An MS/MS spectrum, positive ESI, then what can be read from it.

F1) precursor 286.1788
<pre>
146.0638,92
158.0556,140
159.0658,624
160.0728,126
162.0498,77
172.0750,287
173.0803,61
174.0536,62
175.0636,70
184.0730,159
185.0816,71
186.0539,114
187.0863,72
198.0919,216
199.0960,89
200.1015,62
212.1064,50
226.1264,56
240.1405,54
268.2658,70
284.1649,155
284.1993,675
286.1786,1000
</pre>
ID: Ion C18H24NO2+, likely [M+H]+ of C18H23NO2; structure open. tR 6.7 min.

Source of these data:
The study covers: Pseudomonas, Stenotrophomonas, Achromobacter
MS platform: maXis
Material: bacterial culture
Health: cystic fibrosis lung isolate
Project: MicrobialIsolates CFlungs
